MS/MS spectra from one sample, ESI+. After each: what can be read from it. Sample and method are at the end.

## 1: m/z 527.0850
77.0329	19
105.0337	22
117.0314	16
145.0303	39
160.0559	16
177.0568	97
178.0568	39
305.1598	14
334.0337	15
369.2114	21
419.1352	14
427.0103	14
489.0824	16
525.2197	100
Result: Ion formula probably C22H23O13S+. Observed at 92 s.

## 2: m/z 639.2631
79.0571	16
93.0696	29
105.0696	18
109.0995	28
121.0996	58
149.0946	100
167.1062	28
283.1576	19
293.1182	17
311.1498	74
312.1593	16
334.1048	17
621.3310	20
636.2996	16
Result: Ion formula probably C31H43O14+. (p = 0.58). Observed at 186 s.
Peak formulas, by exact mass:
93.0696 C7H9+
105.0696 C8H9+
109.0995 C8H13+
121.0996 C9H13+
149.0946 C10H13O+
167.1062 C10H15O2+
293.1182 C19H17O3+
311.1498 C16H23O6+

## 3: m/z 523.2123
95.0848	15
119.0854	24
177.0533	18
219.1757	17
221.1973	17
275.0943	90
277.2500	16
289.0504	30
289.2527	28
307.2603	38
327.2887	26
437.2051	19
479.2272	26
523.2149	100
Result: Fragments with one fitting formula: 119.0854 C9H11+. Observed at 200 s.

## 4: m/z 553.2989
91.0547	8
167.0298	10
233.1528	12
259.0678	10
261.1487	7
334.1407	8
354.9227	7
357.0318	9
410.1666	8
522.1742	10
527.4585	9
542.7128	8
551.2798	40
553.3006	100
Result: Fragments with one fitting formula: 91.0547 C7H7+. Often a marker: 91.0547 (benzyl or tropylium); isomers are possible. Observed at 327 s.

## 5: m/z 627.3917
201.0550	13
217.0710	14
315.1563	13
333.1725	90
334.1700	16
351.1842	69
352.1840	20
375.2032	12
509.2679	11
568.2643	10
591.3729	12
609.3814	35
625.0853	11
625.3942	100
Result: Losses from the precursor: H2O to 609.3814, 2 H2O to 591.3729. Observed at 411 s.

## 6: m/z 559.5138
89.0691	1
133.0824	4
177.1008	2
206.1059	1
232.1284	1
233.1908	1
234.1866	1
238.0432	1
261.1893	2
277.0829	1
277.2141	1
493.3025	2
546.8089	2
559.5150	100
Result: Ion formula C34H68N2NaO2+; adduct and structure open. Another ion of the same compound would help confirm this. Observed at 854 s.

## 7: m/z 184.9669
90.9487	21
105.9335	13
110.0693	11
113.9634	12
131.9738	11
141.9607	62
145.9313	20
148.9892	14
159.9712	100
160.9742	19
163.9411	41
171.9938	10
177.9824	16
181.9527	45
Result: Losses from the precursor: HCl to 148.9892, HNCO to 141.9607. Observed at 901 s.

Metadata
Organism: Citrus sinensis
Mass spectrometer: maXis 4G
Material: leaf
Extract: ethanol (100%)
Project: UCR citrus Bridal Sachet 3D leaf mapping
Tags: citrus, orange, HLB, greening, leaf
